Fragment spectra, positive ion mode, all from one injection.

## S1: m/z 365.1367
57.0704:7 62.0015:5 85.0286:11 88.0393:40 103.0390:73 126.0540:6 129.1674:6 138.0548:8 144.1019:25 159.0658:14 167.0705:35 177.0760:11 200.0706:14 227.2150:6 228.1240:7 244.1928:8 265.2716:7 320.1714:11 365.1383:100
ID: Best ion formula, uncertain: C20H22NaO5+. A better scan would help confirm this. Estimated probability 0.77. tR 0.7 min.
Peak formulas, by exact mass: 57.0704 C4H9+; 85.0286 C4H5O2+; 103.0390 C4H7O3+; 159.0658 C7H11O4+; 167.0705 C9H11O3+; 177.0760 C7H13O5+; 365.1383 C20H22NaO5+ (precursor)

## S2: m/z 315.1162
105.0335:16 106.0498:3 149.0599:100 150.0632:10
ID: Best ion formula, uncertain: C11H20N2NaO7+. This ion alone may not settle the call. Estimated probability 0.74. tR 0.7 min.
Peak formulas, by exact mass: 105.0335 C7H5O+; 149.0599 C9H9O2+

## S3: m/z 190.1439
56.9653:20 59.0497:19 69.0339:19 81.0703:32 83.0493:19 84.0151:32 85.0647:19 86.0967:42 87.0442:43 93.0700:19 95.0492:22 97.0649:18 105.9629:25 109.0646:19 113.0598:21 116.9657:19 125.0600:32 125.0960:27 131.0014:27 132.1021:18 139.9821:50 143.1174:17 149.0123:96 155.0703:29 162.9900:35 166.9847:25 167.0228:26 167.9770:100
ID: Best ion formula, uncertain: C9H20NO3+. Some main peaks are unassigned, so the spectrum may be mixed. tR 0.7 min.

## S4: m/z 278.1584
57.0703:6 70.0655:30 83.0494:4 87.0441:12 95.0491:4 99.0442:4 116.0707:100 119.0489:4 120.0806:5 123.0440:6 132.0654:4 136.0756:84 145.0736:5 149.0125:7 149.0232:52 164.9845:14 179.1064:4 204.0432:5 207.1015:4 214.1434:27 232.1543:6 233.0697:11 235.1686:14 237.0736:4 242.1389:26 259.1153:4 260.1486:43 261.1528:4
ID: Likely formula C12H23NO6 ([M+H]+, ion C12H24NO6+). Estimated probability 0.76. tR 0.7 min.
Peak formulas, by exact mass: 57.0703 C4H9+; 70.0655 C4H8N+; 83.0494 C5H7O+; 87.0441 C4H7O2+; 95.0491 C6H7O+; 99.0442 C5H7O2+; 116.0707 C5H10NO2+; 119.0489 C8H7O+; 120.0806 C8H10N+; 123.0440 C7H7O2+; 132.0654 C5H10NO3+; 136.0756 C8H10NO+; 149.0232 C8H5O3+; 214.1434 C11H20NO3+ (CH2O2 + H2O lost); 232.1543 C11H22NO4+ (CH2O2 lost); 242.1389 C12H20NO4+ (2 H2O lost); 260.1486 C12H22NO5+ (H2O lost)

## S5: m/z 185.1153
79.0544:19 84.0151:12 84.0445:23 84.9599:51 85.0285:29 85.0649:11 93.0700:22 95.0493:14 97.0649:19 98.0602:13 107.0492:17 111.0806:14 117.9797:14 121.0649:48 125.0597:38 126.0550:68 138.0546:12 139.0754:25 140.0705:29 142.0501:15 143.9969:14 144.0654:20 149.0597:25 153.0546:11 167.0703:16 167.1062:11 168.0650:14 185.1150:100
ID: No confident formula. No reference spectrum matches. tR 0.7 min.

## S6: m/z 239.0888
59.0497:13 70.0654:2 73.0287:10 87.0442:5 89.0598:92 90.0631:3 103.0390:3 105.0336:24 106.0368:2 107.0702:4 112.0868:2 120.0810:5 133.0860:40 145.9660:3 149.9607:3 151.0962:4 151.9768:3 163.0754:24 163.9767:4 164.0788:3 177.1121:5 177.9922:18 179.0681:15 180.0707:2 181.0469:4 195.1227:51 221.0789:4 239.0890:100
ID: Best ion formula, uncertain: C10H16NaO5+. A better scan would help confirm this. Estimated probability 0.75. tR 0.7 min.
Peak formulas, by exact mass: 59.0497 C3H7O+; 73.0287 C3H5O2+; 87.0442 C4H7O2+; 89.0598 C4H9O2+; 105.0336 C7H5O+; 133.0860 C6H13O3+; 151.0962 C6H15O4+ (C4HNaO lost); 163.0754 C10H11O2+ (H5NaO3 lost); 179.0681 C8H12NaO3+ (C2H4O2 lost); 181.0469 C7H10NaO4+ (C3H6O lost); 221.0789 C10H14NaO4+ (H2O lost); 239.0890 C10H16NaO5+ (precursor)

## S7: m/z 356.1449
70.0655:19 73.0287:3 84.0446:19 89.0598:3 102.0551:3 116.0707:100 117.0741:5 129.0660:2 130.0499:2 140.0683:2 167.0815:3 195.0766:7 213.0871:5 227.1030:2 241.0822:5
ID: Likely formula C15H21N3O7 ([M+H]+, ion C15H22N3O7+). Estimated probability 0.73. tR 0.7 min.
Peak formulas, by exact mass: 70.0655 C4H8N+; 84.0446 C4H6NO+; 116.0707 C5H10NO2+; 195.0766 C9H11N2O3+; 213.0871 C9H13N2O4+; 241.0822 C10H13N2O5+
Chance of each structure: Glu-Glu-Pro, NC(CCC(=O)O)C(=O)NC(CCC(=O)O)C(=O)N1CCCC1C(=O)O as [M+H-H2O]+ 0.18; O=C(O)CCC(NC(=O)C1CCC(=O)N1)C(=O)N1CCCC1C(=O)O as [M+H]+ (in silico) 0.13; other 0.69

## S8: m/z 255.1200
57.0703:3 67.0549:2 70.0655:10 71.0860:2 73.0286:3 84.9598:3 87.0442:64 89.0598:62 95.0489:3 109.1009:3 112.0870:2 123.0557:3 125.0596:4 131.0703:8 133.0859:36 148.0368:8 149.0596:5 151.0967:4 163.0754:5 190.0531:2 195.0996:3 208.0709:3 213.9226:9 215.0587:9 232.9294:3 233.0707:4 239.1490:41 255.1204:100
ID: By mass alone: 89.0598 C4H9O2+, 87.0442 C4H7O2+. No confident formula. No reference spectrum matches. tR 0.7 min.

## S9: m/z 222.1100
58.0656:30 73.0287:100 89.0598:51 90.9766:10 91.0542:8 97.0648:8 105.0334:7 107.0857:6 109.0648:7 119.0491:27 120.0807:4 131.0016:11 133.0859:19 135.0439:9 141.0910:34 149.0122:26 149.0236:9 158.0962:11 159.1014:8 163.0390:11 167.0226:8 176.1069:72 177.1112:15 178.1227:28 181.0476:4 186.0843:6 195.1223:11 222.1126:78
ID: Likely formula C12H15NO3 ([M+H]+, ion C12H16NO3+). Estimated probability 0.85. tR 0.7 min.
Peak formulas, by exact mass: 58.0656 C3H8N+; 73.0287 C3H5O2+; 91.0542 C7H7+; 97.0648 C6H9O+; 105.0334 C7H5O+; 107.0857 C8H11+; 109.0648 C7H9O+; 119.0491 C8H7O+; 135.0439 C8H7O2+ (C4H9NO lost); 141.0910 C8H13O2+ (C4H3NO lost); 149.0236 C8H5O3+ (C4H11N lost); 158.0962 C11H12N+ (CH2O2 + H2O lost); 163.0390 C9H7O3+ (C3H9N lost); 176.1069 C11H14NO+ (CH2O2 lost); 178.1227 C11H16NO+ (CO2 lost); 222.1126 C12H16NO3+ (precursor)

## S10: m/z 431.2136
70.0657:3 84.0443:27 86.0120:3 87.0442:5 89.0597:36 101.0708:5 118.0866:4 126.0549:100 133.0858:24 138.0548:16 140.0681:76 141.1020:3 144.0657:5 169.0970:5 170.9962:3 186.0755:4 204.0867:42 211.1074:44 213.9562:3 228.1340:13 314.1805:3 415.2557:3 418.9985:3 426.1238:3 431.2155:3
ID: Best ion formula, uncertain: C18H31N4O8+. Estimated probability 0.53. tR 0.7 min.
Peak formulas, by exact mass: 84.0443 C4H6NO+; 87.0442 C4H7O2+; 89.0597 C4H9O2+; 101.0708 C4H9N2O+; 118.0866 C5H12NO2+; 126.0549 C6H8NO2+; 133.0858 C6H13O3+; 138.0548 C7H8NO2+; 144.0657 C6H10NO3+; 169.0970 C8H13N2O2+; 204.0867 C8H14NO5+; 211.1074 C10H15N2O3+; 228.1340 C10H18N3O3+; 431.2155 C18H31N4O8+ (precursor)

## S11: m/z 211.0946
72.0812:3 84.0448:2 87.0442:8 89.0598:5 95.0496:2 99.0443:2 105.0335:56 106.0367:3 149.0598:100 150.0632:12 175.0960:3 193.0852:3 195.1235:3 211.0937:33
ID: Ion formula C9H16NaO4+; adduct and structure open. This ion alone may not settle the call. tR 0.7 min.

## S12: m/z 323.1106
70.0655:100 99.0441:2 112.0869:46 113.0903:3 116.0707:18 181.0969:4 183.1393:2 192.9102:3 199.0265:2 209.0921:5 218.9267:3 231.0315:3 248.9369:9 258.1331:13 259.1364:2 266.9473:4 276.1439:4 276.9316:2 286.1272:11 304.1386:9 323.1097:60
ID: By mass alone: 116.0707 C5H10NO2+, 70.0655 C4H8N+. No confident formula. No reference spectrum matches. tR 0.7 min.

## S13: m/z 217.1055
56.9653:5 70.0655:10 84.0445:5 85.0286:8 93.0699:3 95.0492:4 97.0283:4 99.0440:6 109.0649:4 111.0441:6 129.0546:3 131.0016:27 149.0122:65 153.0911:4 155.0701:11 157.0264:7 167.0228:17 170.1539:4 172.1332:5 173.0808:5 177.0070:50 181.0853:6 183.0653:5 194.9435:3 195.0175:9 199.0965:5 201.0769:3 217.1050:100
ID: Best ion formula, uncertain: C9H14N4NaO+. A better scan would help confirm this. Some main peaks are unassigned, so the spectrum may be mixed. tR 0.7 min.

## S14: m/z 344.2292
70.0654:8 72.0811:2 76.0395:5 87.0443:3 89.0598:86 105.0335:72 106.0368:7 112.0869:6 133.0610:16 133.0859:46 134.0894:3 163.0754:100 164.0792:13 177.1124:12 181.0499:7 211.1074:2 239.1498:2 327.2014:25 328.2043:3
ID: Likely heptaethylene glycol, OCCOCCOCCOCCOCCOCCOCCO (C14H30O8, [M+NH4]+). Likely class: Organooxygen compounds. Estimated probability 0.87. tR 0.7 min.
Peak formulas, by exact mass: 89.0598 C4H9O2+ (piece *CCOCCO); 105.0335 C7H5O+; 133.0859 C6H13O3+ (piece *CCOCCOCCO); 163.0754 C10H11O2+; 177.1124 C8H17O4+ (piece *CCOCCOCCOCCO); 327.2014 C14H31O8+ (NH3 lost)
Chance of each structure for C14H30O8 [M+NH4]+: heptaethylene glycol, OCCOCCOCCOCCOCCOCCOCCO 0.87; other 0.13

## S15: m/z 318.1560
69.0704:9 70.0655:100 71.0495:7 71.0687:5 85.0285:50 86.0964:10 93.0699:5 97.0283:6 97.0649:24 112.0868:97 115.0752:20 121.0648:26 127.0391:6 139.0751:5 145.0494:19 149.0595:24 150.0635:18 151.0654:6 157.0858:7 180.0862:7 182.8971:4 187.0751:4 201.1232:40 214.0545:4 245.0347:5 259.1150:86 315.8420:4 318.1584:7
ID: Best ion formula, uncertain: C14H24NO7+. A better scan would help confirm this. Estimated probability 0.83. tR 0.7 min.
Peak formulas, by exact mass: 69.0704 C5H9+; 71.0495 C4H7O+; 85.0285 C4H5O2+; 93.0699 C7H9+; 97.0283 C5H5O2+; 97.0649 C6H9O+; 115.0752 C6H11O2+; 121.0648 C8H9O+; 127.0391 C6H7O3+; 139.0751 C8H11O2+; 145.0494 C6H9O4+; 149.0595 C9H9O2+; 157.0858 C8H13O3+; 180.0862 C6H14NO5+; 187.0751 C12H11O2+; 318.1584 C14H24NO7+ (precursor)

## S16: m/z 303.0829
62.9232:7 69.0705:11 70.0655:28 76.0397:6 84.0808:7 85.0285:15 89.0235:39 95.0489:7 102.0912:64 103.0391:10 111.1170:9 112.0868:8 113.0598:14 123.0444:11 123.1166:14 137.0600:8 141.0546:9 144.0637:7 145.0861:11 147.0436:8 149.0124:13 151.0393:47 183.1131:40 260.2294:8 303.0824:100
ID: By mass alone: 103.0391 C4H7O3+, 89.0235 C3H5O3+, 85.0285 C4H5O2+, 84.0808 C5H10N+, 76.0397 C2H6NO2+, 70.0655 C4H8N+, 69.0705 C5H9+. Tentative formulas, best first: C11H15N2O8+, score 0.42; C12H19N2O3S2+, score 0.14. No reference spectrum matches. tR 0.7 min.

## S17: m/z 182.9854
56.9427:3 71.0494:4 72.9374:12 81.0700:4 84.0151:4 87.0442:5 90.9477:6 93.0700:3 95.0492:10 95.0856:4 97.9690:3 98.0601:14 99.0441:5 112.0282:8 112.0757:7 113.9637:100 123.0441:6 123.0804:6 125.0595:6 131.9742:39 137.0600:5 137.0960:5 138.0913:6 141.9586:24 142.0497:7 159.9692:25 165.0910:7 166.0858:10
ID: Likely iron adduct ion: FeC5H7N2O2+. A better scan would help confirm this. Estimated probability 0.92. tR 0.7 min.

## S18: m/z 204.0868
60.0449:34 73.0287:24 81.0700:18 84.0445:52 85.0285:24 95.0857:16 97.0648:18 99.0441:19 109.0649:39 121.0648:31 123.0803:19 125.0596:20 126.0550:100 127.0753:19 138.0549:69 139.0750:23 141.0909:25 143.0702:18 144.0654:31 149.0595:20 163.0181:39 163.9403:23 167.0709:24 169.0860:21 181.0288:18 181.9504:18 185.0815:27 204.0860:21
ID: Likely N-acetylglucosamine, CC(=O)NC1C(O)OC(CO)C(O)C1O or a close isomer (C8H15NO6, [M+H-H2O]+). Estimated probability 0.81. tR 0.8 min.
Peak formulas, by exact mass: 60.0449 C2H6NO+; 73.0287 C3H5O2+; 81.0700 C6H9+; 84.0445 C4H6NO+; 85.0285 C4H5O2+; 95.0857 C7H11+; 97.0648 C6H9O+; 99.0441 C5H7O2+; 109.0649 C7H9O+ (CH5NO4 lost); 125.0596 C7H9O2+ (CH5NO3 lost); 126.0550 C6H8NO2+ (C2H6O3 lost); 127.0753 C7H11O2+ (CH3NO3 lost); 138.0549 C7H8NO2+ (CH6O3 lost); 143.0702 C7H11O3+ (CH3NO2 lost); 144.0654 C6H10NO3+ (C2H4O2 lost); 204.0860 C8H14NO5+ (precursor)
Chance of each structure for C8H15NO6 [M+H-H2O]+: N-acetylglucosamine, CC(=O)NC1C(O)OC(CO)C(O)C1O 0.46; N-Acetyl-D-Mannosamine, CC(=O)NC(C=O)C(O)C(O)C(O)CO 0.06; N-Acetyl-glucopyranosylamine, CC(=O)NC1OC(CO)C(O)C(O)C1O 0.04; other 0.44

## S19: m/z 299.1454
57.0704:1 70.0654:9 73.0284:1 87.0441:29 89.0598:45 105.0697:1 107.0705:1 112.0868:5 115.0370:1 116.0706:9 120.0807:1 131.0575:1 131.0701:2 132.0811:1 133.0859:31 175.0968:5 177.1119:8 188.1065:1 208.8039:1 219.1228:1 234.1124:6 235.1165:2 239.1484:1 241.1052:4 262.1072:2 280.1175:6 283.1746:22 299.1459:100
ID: By mass alone: 116.0706 C5H10NO2+, 89.0598 C4H9O2+, 87.0441 C4H7O2+, 70.0654 C4H8N+. Tentative formulas, best first: C10H23N2O8+, score 0.11. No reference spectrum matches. tR 0.8 min.

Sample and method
Source: Homo sapiens
Instrument: Q Exactive
Sample metadata: time: day 1; method: C18 reverse phase, positive ESI, Q Exactive; extract: ethanol-water (9:1); material: feces
Accession: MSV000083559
